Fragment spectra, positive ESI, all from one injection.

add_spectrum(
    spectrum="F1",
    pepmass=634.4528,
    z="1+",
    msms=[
    (89.060,100,"C4H9O2+"),
    (133.086,70,"C6H13O3+"),
    (291.231,32),
    (177.112,24),
    (85.102,22,"C6H13+"),
    (247.205,21),
    (87.045,18,"C4H7O2+"),
    (121.065,17,"C8H9O+"),
    (165.093,13),
    (184.076,12,"C12H10NO+"),
    (617.436,11),
    (131.071,9,"C6H11O3+"),
    (292.239,5),
    (149.097,5,"C10H13O+")
]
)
[M+NH4]+ of C33H60O10; best candidate, uncertain: Nonoxynol-9, CCCCCCCCCc1ccc(OCCOCCOCCOCCOCCOCCOCCOCCOCCO)cc1. Confidence 0.61. Eluted at 5.4 min.
Chance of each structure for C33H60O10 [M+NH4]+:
Nonoxynol-9, CCCCCCCCCc1ccc(OCCOCCOCCOCCOCCOCCOCCOCCOCCO)cc1 (0.61)
CCC(C)CCC(CC)c1ccc(OCCOCCOCCOCCOCCOCCOCCOCCOCCO)cc1 (0.06)
CCC(C)CC(C)(CC)c1ccc(OCCOCCOCCOCCOCCOCCOCCOCCOCCO)cc1 (0.05)
CCCCCCCCCc1ccccc1OCCOCCOCCOCCOCCOCCOCCOCCOCCO (0.03)
something else (0.25)

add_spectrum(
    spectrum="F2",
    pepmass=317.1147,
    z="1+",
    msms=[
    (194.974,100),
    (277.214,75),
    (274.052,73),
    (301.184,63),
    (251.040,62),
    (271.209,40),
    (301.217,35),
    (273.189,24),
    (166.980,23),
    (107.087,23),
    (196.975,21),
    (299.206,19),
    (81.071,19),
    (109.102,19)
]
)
Small ions: 109.102 C8H13+, 107.087 C8H11+, 81.071 C6H9+. Formula: undetermined. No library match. Eluted at 5.4 min.

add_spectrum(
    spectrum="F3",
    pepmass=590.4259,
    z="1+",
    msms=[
    (89.060,100),
    (133.086,75),
    (291.231,35),
    (121.065,27,"C8H9O+"),
    (177.112,24),
    (85.102,23,"C6H13+"),
    (247.206,23),
    (165.091,21,"C10H13O2+"),
    (573.398,17),
    (87.045,16,"C4H7O2+"),
    (147.080,11,"C10H11O+"),
    (447.257,10),
    (292.239,8),
    (248.213,7)
]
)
[M+NH4]+ of C31H56O9; a weak lead is CCCCCCCCCc1ccc(OCCOCCOCCOCCOCCOCCOCCOCCO)cc1 or something close to it. Confidence 0.52. Eluted at 5.4 min.
Chance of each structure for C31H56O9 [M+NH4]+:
CCCCCCCCCc1ccc(OCCOCCOCCOCCOCCOCCOCCOCCO)cc1 (0.30)
CCCCCCC(C)(C)c1ccc(OCCOCCOCCOCCOCCOCCOCCOCCO)cc1 (0.20)
something else (0.50)

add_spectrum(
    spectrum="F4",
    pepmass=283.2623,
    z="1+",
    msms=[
    (83.086,100,"C6H11+"),
    (95.086,93,"C7H11+"),
    (97.102,91,"C7H13+"),
    (81.070,85,"C6H9+"),
    (135.117,72,"C10H15+"),
    (121.103,71),
    (247.242,69),
    (149.132,62,"C11H17+"),
    (109.101,56,"C8H13+"),
    (85.103,52,"C6H13+"),
    (107.086,49,"C8H11+"),
    (265.252,47),
    (93.070,43,"C7H9+"),
    (163.148,42)
]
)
C18H35O2+; most likely C18H34O2 as [M+H]+. No structure assigned. Class: Fatty Acyls. Confidence 0.87. Eluted at 5.4 min.

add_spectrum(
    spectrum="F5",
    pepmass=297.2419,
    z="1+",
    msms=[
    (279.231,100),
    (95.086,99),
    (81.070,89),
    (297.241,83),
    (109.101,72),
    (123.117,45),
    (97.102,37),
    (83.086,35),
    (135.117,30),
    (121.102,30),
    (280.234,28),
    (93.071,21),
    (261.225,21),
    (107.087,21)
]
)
Small ions: 135.117 C10H15+, 123.117 C9H15+, 121.102 C9H13+, 109.101 C8H13+, 97.102 C7H13+, 95.086 C7H11+, 83.086 C6H11+, 81.070 C6H9+. Formula: undetermined. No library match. Eluted at 5.4 min.

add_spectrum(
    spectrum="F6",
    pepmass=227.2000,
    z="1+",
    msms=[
    (90.977,100),
    (83.086,79,"C6H11+"),
    (97.102,74,"C7H13+"),
    (111.117,51,"C8H15+"),
    (95.086,51,"C7H11+"),
    (109.101,47,"C8H13+"),
    (191.179,43),
    (81.070,37,"C6H9+"),
    (135.117,35),
    (227.204,30,"C14H27O2+ precursor"),
    (121.101,29,"C9H13+"),
    (209.190,29),
    (152.007,26),
    (107.086,26,"C8H11+")
]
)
C14H27O2+; most likely C14H26O2 as [M+H]+. No structure assigned. Confidence 0.94. Eluted at 5.4 min.
Chance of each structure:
delta-Tetradecalactone, CCCCCCCCCC1CCCC(=O)O1 as [M+H]+ (0.25)
gamma-Tetradecalactone, CCCCCCCCCCC1CCC(=O)O1 as [M+H]+ (0.07)
hydroxytetradecanoate, CCCCCCCCCCCC(O)CC(=O)O as [M+H-H2O]+ (0.06)
something else (0.62)

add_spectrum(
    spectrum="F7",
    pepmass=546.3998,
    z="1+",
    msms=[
    (89.060,100),
    (133.086,79),
    (291.231,35),
    (121.065,34,"C8H9O+"),
    (247.205,27),
    (529.372,25),
    (85.102,24,"C6H13+"),
    (177.112,23),
    (403.232,22),
    (165.091,22,"C10H13O2+"),
    (530.377,11),
    (87.045,11,"C4H7O2+"),
    (147.080,11,"C10H11O+"),
    (209.117,11,"C12H17O3+")
]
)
C29H56NO8+; most likely C29H52O8 as [M+NH4]+. No structure assigned. This ion alone may not settle the call. Confidence 0.76. Eluted at 5.4 min.

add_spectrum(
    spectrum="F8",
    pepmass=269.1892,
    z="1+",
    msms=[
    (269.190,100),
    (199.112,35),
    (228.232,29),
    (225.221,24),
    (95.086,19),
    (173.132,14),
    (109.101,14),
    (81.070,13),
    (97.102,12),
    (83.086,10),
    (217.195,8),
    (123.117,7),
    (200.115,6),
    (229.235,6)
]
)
Small ions: 173.132 C13H17+, 123.117 C9H15+, 109.101 C8H13+, 97.102 C7H13+, 95.086 C7H11+, 83.086 C6H11+, 81.070 C6H9+. Formula: undetermined. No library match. Eluted at 5.4 min.

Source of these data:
Listed for the study as a whole: Homo sapiens, environmental samples
Acquired on: Orbitrap (Q-Exactive)
Preparation in this study: Swab samples analysed by untargeted LC-MS/MS on a Q-Exactive Orbitrap.
Study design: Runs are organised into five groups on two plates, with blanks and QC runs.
Material: swab
